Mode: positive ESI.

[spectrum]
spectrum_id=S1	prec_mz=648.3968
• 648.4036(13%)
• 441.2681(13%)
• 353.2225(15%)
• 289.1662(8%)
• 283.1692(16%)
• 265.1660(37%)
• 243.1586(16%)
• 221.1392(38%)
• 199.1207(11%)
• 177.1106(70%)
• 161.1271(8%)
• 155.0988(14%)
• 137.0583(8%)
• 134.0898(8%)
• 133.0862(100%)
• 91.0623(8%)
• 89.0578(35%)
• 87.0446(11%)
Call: Fragments with one fitting formula: 87.0446 C4H7O2+. RT = 3.8 min

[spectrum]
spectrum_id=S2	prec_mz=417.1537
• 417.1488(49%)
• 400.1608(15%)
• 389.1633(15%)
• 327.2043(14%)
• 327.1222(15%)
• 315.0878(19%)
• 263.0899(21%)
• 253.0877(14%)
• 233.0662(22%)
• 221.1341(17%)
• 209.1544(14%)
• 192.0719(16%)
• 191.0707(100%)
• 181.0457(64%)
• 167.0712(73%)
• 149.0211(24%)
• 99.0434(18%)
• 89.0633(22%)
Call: Best ion formula, uncertain: C22H25O8+. RT = 4.0 min

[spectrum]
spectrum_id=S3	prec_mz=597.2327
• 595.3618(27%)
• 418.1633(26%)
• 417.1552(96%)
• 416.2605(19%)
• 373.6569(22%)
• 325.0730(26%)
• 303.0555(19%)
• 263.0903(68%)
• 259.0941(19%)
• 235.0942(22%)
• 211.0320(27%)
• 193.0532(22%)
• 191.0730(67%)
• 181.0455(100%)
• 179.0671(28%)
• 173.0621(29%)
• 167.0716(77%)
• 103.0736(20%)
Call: Best ion formula, uncertain: C32H37O11+. A better scan would help confirm this. Much of the strong signal is not assigned to this ion. RT = 4.0 min

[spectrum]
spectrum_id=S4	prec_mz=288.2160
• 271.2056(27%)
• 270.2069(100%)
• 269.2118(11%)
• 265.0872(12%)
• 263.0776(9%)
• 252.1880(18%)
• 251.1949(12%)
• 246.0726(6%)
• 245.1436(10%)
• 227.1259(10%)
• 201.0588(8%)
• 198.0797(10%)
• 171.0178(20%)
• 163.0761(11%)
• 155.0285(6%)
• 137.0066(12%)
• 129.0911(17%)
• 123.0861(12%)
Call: Best ion formula, uncertain: C15H30NO4+. Much of the strong signal is not assigned to this ion. RT = 4.1 min

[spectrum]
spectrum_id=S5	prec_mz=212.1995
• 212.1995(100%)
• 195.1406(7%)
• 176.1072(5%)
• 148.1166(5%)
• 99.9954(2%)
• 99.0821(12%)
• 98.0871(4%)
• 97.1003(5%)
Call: Best ion formula, uncertain: C13H26NO+. A better scan would help confirm this. RT = 4.1 min

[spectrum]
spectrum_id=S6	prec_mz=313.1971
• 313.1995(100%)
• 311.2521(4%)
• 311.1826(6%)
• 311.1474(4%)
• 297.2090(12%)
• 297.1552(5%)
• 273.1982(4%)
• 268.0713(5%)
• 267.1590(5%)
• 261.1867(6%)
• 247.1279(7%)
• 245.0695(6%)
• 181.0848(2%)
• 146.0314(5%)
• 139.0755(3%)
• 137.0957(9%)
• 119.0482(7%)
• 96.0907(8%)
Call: Best ion formula, uncertain: C15H30NaO5+. Another ion of the same compound would help confirm this. RT = 4.2 min

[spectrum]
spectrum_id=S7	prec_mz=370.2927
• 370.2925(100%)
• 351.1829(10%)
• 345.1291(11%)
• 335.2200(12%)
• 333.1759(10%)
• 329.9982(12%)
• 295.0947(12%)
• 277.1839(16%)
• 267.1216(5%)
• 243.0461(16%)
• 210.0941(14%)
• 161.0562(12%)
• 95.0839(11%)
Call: Best ion formula, uncertain: C21H40NO4+. A better scan would help confirm this. Much of the strong signal is not assigned to this ion. RT = 4.3 min

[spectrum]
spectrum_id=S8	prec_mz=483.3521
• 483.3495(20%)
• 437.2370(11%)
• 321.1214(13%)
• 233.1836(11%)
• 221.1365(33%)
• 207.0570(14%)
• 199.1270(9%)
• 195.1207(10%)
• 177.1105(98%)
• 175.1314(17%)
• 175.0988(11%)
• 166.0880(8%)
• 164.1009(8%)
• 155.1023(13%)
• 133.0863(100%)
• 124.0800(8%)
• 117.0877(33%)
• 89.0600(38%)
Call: Ion C24H51O9+, likely [M+H]+ of C24H50O9; structure open. RT = 4.5 min

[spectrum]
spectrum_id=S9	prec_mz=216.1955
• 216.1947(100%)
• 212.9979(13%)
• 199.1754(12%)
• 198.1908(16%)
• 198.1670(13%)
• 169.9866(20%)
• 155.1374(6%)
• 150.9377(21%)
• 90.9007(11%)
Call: Best ion formula, uncertain: C12H26NO2+. RT = 4.7 min

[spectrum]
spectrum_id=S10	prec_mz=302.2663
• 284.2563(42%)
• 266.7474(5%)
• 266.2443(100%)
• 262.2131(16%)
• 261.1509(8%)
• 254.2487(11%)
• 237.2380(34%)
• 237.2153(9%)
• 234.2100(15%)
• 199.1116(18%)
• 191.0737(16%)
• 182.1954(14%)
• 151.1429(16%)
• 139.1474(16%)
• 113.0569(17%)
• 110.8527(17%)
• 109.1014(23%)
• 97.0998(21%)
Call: Best ion formula, uncertain: C17H36NO3+. A better scan would help confirm this. RT = 4.7 min

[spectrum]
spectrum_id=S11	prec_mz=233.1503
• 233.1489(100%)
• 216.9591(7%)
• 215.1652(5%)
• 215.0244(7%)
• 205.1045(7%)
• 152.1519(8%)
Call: Best ion formula, uncertain: C10H21N2O4+. A better scan would help confirm this. RT = 4.8 min

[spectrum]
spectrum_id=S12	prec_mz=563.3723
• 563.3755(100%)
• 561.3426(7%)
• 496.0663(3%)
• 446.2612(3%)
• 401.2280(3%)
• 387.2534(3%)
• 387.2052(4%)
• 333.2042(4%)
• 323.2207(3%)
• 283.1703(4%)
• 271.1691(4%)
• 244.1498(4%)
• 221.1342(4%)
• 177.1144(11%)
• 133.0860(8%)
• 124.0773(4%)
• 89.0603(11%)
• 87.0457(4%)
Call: Best ion formula, uncertain: C27H56NaO10+. Another ion of the same compound would help confirm this. RT = 4.8 min

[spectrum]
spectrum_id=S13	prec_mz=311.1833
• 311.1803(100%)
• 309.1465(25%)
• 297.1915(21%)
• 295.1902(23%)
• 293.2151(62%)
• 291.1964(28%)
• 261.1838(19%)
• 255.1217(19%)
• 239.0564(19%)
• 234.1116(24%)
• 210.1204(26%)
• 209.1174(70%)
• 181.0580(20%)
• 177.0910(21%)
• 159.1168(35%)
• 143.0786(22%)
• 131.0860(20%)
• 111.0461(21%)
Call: Mass differences fit C4H8 to 255.1217. Fragments with one fitting formula: 159.1168 C12H15+, 131.0860 C10H11+. RT = 4.9 min

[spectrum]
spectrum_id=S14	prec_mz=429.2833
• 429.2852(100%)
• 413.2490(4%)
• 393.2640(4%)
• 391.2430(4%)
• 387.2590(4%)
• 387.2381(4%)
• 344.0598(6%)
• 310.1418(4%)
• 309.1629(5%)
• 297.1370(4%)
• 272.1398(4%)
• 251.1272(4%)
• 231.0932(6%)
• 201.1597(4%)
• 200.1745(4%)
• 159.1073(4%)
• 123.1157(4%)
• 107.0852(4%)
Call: Best ion formula, uncertain: C21H42NaO7+. Another ion of the same compound would help confirm this. RT = 5.0 min

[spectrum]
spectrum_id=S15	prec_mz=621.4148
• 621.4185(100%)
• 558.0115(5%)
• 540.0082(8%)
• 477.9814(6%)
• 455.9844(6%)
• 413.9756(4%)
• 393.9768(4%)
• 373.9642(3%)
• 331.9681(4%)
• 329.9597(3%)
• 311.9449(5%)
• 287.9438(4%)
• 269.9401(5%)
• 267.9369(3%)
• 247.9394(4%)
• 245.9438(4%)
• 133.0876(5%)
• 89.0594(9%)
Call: Best ion formula, uncertain: C30H62NaO11+. Another ion of the same compound would help confirm this. RT = 5.1 min

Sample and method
Organism or sample type: Homo sapiens
Mass spectrometer: maXis
Preparation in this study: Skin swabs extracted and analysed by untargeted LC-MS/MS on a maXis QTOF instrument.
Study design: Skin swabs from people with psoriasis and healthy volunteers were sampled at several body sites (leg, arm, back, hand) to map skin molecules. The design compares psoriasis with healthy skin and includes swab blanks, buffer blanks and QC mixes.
Material: skin swab
Clinical group: psoriasis
Project: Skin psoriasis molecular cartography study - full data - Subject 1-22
Keywords: Skin, Psoriasis
